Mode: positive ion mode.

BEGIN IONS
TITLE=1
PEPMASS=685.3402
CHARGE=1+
118.8482 2
243.8155 2
307.0504 2 C7H15O13+
343.2237 3 C20H32NaO3+
345.2392 22 C20H34NaO3+
360.0285 3
363.0884 28
365.1065 11
485.2408 3 C24H37O10+
685.3397 100 C32H54NaO14+ precursor
END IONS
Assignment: C32H54NaO14+; most likely C32H54O14 as [M+Na]+. No structure assigned. This ion alone may not settle the call. Observed at 5.1 min.

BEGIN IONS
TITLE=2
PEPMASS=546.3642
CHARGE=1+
107.0859 12 C8H11+
121.1013 100 C9H13+
123.1170 31 C9H15+
125.0963 12 C8H13O+
139.1116 22 C9H15O+
143.1066 49 C8H15O2+
163.1119 17 C11H15O+
167.1067 44 C10H15O2+
201.1629 15
303.2303 16
END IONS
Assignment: Ion formula probably C28H52NO9+. Observed at 5.3 min.

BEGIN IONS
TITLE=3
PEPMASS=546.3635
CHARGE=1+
81.0704 12 C6H9+
121.1013 100 C9H13+
123.1169 35 C9H15+
125.0599 6 C7H9O2+
139.1117 24 C9H15O+
143.1067 28 C8H15O2+
149.0959 8 C10H13O+
167.1066 55 C10H15O2+
185.1171 8 C10H17O3+
303.2316 16
END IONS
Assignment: Ion formula probably C28H52NO9+. Observed at 5.2 min.

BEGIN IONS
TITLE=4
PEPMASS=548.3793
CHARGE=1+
109.1016 31 C8H13+
121.1013 32 C9H13+
127.1119 40 C8H15O+
143.1066 100 C8H15O2+
147.1167 36 C11H15+
149.1328 31 C11H17+
201.1638 70 C15H21+
269.2261 38 C20H29+
287.2364 55 C20H31O+
305.2475 72
END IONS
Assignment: Ion formula probably C28H54NO9+. This ion alone may not settle the call. Observed at 5.1 min.

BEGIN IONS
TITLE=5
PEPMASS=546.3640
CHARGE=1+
81.0706 14 C6H9+
107.0859 9 C8H11+
121.1014 100 C9H13+
123.1170 34 C9H15+
125.0964 8 C8H13O+
139.1119 18 C9H15O+
143.1066 41 C8H15O2+
163.1118 20 C11H15O+
167.1065 37 C10H15O2+
303.2312 20
END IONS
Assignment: Ion formula probably C28H52NO9+. Observed at 5.3 min.

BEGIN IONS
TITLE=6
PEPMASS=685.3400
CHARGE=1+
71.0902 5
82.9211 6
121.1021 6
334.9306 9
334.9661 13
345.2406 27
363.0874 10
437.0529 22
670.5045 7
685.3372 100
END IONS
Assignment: Ion formula probably C32H54NaO14+. This ion alone may not settle the call. Observed at 5.2 min.

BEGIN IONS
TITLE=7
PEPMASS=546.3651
81.0704 12 C6H9+
121.1013 100 C9H13+
123.1170 37 C9H15+
139.1117 25 C9H15O+
143.1066 37 C8H15O2+
149.0962 7 C10H13O+
163.1116 8 C11H15O+
167.1066 71 C10H15O2+
185.1172 15 C10H17O3+
303.2316 29
END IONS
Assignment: Ion formula probably C28H52NO9+. Observed at 5.2 min.

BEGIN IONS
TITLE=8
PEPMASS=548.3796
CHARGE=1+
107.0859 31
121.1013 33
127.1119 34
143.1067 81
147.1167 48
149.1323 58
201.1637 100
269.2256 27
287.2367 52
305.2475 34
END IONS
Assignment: Formula candidates: C28H54NO9+, score 0.61. Assuming C28H54NO9+: fragments: 287.2367 C20H31O+, 269.2256 C20H29+, 201.1637 C15H21+, 149.1323 C11H17+, 147.1167 C11H15+, 143.1067 C8H15O2+, 127.1119 C8H15O+, 121.1013 C9H13+, 107.0859 C8H11+. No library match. Observed at 5.0 min.

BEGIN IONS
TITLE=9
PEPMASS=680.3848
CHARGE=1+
107.0858 6 C8H11+
121.1015 14 C9H13+
125.0961 13 C8H13O+
135.1170 9 C10H15+
143.1067 100 C8H15O2+
163.0602 2
163.1117 10 C11H15O+
167.1066 5 C10H15O2+
303.2309 15 C20H31O2+
321.2426 3
END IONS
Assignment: C32H58NO14+; most likely C32H54O14 as [M+NH4]+. No structure assigned. Observed at 5.1 min.

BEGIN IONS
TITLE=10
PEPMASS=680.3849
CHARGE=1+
121.1013 15 C9H13+
125.0961 19 C8H13O+
135.1171 6 C10H15+
143.1067 100 C8H15O2+
163.1113 10 C11H15O+
167.1062 8 C10H15O2+
303.2321 19 C20H31O2+
325.0190 5 C13H9O10+
439.6966 5
579.8913 5
END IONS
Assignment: C32H58NO14+; most likely C32H54O14 as [M+NH4]+. No structure assigned. Observed at 5.0 min.

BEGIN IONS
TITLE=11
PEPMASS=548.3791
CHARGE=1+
119.0857 38 C9H11+
121.1013 66 C9H13+
127.1117 41 C8H15O+
143.1067 68 C8H15O2+
147.1167 57 C11H15+
149.1327 48 C11H17+
201.1635 100 C15H21+
269.2256 36 C20H29+
287.2362 67 C20H31O+
305.2476 47
END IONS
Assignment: Ion formula probably C28H54NO9+. This ion alone may not settle the call. Observed at 5.4 min.

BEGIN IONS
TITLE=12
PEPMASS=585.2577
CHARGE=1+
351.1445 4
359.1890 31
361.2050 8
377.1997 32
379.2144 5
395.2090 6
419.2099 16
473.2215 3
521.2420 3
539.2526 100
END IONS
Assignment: Neutral losses: CH2O2 to 539.2526. Formula candidates: C34H37N2O7+, score 0.16. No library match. Observed at 5.3 min.

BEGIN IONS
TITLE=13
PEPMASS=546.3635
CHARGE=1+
81.0704 12 C6H9+
121.1013 100 C9H13+
123.1169 33 C9H15+
139.1117 26 C9H15O+
143.1066 33 C8H15O2+
149.0961 9 C10H13O+
163.1116 9 C11H15O+
167.1066 57 C10H15O2+
185.1171 10 C10H17O3+
303.2316 17
END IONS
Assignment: Ion formula probably C28H52NO9+. Observed at 5.4 min.

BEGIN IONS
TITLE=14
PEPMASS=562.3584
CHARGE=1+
121.1014 7 C9H13+
123.0807 5 C8H11O+
125.0962 16 C8H13O+
143.1067 100 C8H15O2+
151.1117 5 C10H15O+
161.0961 7 C11H13O+
167.1066 5 C10H15O2+
185.1170 5 C10H17O3+
301.2158 8 C20H29O2+
319.2265 12
END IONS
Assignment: Ion formula probably C28H52NO10+. Observed at 5.1 min.

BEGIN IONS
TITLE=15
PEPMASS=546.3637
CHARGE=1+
119.0856 10 C9H11+
121.1013 100 C9H13+
123.1170 23 C9H15+
135.1169 14 C10H15+
139.1118 8 C9H15O+
143.1067 31 C8H15O2+
163.1117 22 C11H15O+
167.1067 18 C10H15O2+
285.2216 7 C20H29O+
303.2323 22
END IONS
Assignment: Ion formula probably C28H52NO9+. Observed at 5.3 min.

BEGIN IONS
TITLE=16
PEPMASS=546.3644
81.0703 13 C6H9+
121.1014 100 C9H13+
123.1170 38 C9H15+
125.0959 13 C8H13O+
139.1115 24 C9H15O+
143.1067 68 C8H15O2+
167.1067 66 C10H15O2+
185.1170 14 C10H17O3+
303.2319 34
321.2421 12 C20H33O3+
END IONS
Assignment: Ion formula probably C28H52NO9+. Observed at 5.3 min.

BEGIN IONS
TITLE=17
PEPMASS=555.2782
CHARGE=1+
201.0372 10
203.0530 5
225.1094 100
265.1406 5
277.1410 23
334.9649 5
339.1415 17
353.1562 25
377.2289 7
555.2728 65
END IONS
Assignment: Formula candidates: C26H44NaO11+, score 0.17. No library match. Observed at 5.2 min.

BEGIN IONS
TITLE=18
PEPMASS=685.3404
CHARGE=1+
95.0859 4 C7H11+
102.9818 3
139.8391 4
272.2434 5
343.2254 9
345.2401 35 C20H34NaO3+
353.7634 4
363.0895 21 C12H20NaO11+
674.0646 5
685.3403 100 C32H54NaO14+ precursor
END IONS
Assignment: C32H54NaO14+; most likely C32H54O14 as [M+Na]+. No structure assigned. This ion alone may not settle the call. Observed at 5.3 min.

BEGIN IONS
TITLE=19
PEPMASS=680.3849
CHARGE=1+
93.0704 3
107.0859 6 C8H11+
121.1014 14 C9H13+
125.0962 15 C8H13O+
135.1168 7 C10H15+
143.1066 100 C8H15O2+
163.1119 9 C11H15O+
167.1066 6 C10H15O2+
303.2318 17 C20H31O2+
676.1836 2
END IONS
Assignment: C32H58NO14+; most likely C32H54O14 as [M+NH4]+. No structure assigned. Observed at 5.3 min.

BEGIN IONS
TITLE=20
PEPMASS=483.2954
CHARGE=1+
81.0705 15 C6H9+
107.0859 11 C8H11+
121.1013 100 C9H13+
123.1170 32 C9H15+
139.1118 17 C9H15O+
143.1067 22 C8H15O2+
149.0961 13 C10H13O+
163.1117 18 C11H15O+
167.1066 19 C10H15O2+
303.2317 14 C20H31O2+
END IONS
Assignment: Ion formula probably C26H43O8+. Observed at 5.2 min.

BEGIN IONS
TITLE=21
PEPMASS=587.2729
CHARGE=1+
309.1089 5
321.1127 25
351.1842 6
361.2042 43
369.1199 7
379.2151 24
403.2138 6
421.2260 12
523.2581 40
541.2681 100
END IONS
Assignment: Neutral losses: CH2O2 to 541.2681, CH2O2 + H2O to 523.2581. Formula candidates: C32H40N2NaO7+, score 0.19. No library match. Observed at 5.1 min.

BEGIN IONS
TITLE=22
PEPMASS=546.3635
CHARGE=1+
121.1014 100 C9H13+
123.1168 34 C9H15+
125.0964 11 C8H13O+
139.1119 17 C9H15O+
143.1066 82 C8H15O2+
149.0955 9 C10H13O+
163.1117 13 C11H15O+
167.1065 57 C10H15O2+
185.1175 13 C10H17O3+
303.2315 16
END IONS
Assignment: Ion formula probably C28H52NO9+. Observed at 5.4 min.

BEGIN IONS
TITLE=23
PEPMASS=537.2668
82.9118 1
85.9649 1
334.9670 1
334.9983 1
347.0934 1 C12H20NaO10+
359.2189 10 C20H32NaO4+
361.2343 11 C20H34NaO4+
377.2314 1
395.1652 1
537.2670 100 C26H42NaO10+ precursor
END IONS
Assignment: C26H42NaO10+; most likely C26H42O10 as [M+Na]+. No structure assigned. Observed at 5.4 min.

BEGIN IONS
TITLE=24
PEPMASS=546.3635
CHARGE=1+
81.0704 13 C6H9+
121.1013 100 C9H13+
123.1169 36 C9H15+
139.1117 25 C9H15O+
143.1067 34 C8H15O2+
149.0960 7 C10H13O+
163.1117 7 C11H15O+
167.1066 56 C10H15O2+
185.1171 10 C10H17O3+
303.2318 17
END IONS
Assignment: Ion formula probably C28H52NO9+. Observed at 5.4 min.

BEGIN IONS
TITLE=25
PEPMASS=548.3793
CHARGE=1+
109.1013 5 C8H13+
119.0858 4
121.1014 100 C9H13+
123.1170 72 C9H15+
145.1010 4 C11H13+
151.1117 10 C10H15O+
169.1223 63 C10H17O2+
187.1331 4
287.2369 6 C20H31O+
305.2463 12
END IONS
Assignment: Ion formula probably C28H54NO9+. This ion alone may not settle the call. Observed at 5.4 min.

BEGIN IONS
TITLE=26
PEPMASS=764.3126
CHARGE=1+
137.0603 16 C8H9O2+
151.0391 54 C8H7O3+
167.0698 14 C9H11O3+
179.0697 8 C10H11O3+
191.0703 100 C11H11O3+
263.0916 33 C14H15O5+
334.9423 13
334.9771 9
355.1178 17 C20H19O6+
387.1426 75 C21H23O7+
END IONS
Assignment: Tentatively COc1cc(C2OC(c3cc(OC)c(OC(CO)C(O)c4ccc(OC5OC(CO)C(O)C(O)C5O)c(OC)c4)c(OC)c3)C3COCC23)ccc1O or a related isomer (C37H46O16, [M+NH4]+). Likely class: Lignan glycosides. Observed at 5.0 min.

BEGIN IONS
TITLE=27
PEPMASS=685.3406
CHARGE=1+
54.9322 1
343.2239 13 C20H32NaO3+
345.2397 44 C20H34NaO3+
361.2336 2 C20H34NaO4+
363.0890 20 C12H20NaO11+
365.1070 3
497.1222 2
522.9399 2
685.3397 100 C32H54NaO14+ precursor
END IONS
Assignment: C32H54NaO14+; most likely C32H54O14 as [M+Na]+. No structure assigned. This ion alone may not settle the call. Observed at 5.2 min.

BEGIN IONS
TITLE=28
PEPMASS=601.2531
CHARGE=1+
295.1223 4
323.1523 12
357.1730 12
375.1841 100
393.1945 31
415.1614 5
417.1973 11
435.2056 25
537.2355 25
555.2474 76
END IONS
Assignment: Neutral losses: CH2O2 to 555.2474, CH2O2 + H2O to 537.2355. Formula candidates: C34H37N2O8+, score 0.26. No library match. Observed at 5.1 min.

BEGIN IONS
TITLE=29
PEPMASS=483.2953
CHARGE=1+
81.0705 15 C6H9+
121.1013 100 C9H13+
123.1169 32 C9H15+
125.0964 12 C8H13O+
139.1120 12 C9H15O+
143.1067 17 C8H15O2+
149.0960 12 C10H13O+
163.1116 23 C11H15O+
167.1065 20 C10H15O2+
303.2324 14 C20H31O2+
END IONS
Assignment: Ion formula probably C26H43O8+. Observed at 5.3 min.

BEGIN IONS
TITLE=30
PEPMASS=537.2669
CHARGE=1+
217.1182 1
219.1357 1
357.2046 1
359.2189 17 C20H32NaO4+
361.2347 23 C20H34NaO4+
375.2132 1
377.2300 3 C20H34NaO5+
395.1671 1 C18H28NaO8+
537.2668 100 C26H42NaO10+ precursor
END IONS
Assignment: C26H42NaO10+; most likely C26H42O10 as [M+Na]+. No structure assigned. Observed at 5.4 min.

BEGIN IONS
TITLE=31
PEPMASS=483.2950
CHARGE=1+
81.0706 14 C6H9+
107.0857 13 C8H11+
121.1014 100 C9H13+
123.1168 34 C9H15+
125.0962 16 C8H13O+
139.1116 21 C9H15O+
143.1066 30 C8H15O2+
149.0960 17 C10H13O+
163.1110 20 C11H15O+
167.1064 22 C10H15O2+
END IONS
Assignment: Ion formula probably C26H43O8+. Observed at 5.4 min.

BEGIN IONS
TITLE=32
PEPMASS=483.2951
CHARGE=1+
81.0704 13 C6H9+
121.1013 100 C9H13+
123.1170 29 C9H15+
125.0961 13 C8H13O+
139.1117 19 C9H15O+
143.1066 25 C8H15O2+
149.0962 12 C10H13O+
163.1118 17 C11H15O+
167.1065 19 C10H15O2+
303.2314 17 C20H31O2+
END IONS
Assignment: Ion formula probably C26H43O8+. Observed at 5.4 min.

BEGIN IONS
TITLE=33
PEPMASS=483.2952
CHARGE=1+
107.0858 15 C8H11+
119.0858 13 C9H11+
121.1014 100 C9H13+
123.1170 31 C9H15+
143.1068 23 C8H15O2+
149.0957 13 C10H13O+
163.1118 39 C11H15O+
167.1066 15 C10H15O2+
303.2320 16 C20H31O2+
334.9256 13
END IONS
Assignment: Ion formula probably C26H43O8+. Observed at 5.3 min.

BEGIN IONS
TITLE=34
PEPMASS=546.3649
81.0705 8 C6H9+
121.1013 100 C9H13+
123.1169 35 C9H15+
125.0599 7 C7H9O2+
139.1118 23 C9H15O+
143.1066 44 C8H15O2+
163.1115 8 C11H15O+
167.1065 71 C10H15O2+
185.1173 16 C10H17O3+
303.2316 28
END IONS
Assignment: Ion formula probably C28H52NO9+. Observed at 5.4 min.

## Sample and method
Species: Symphytum officinale
Mass spectrometer: Orbitrap Fusion
Setting: botanical garden, adult live plants
Material: leaf
Project: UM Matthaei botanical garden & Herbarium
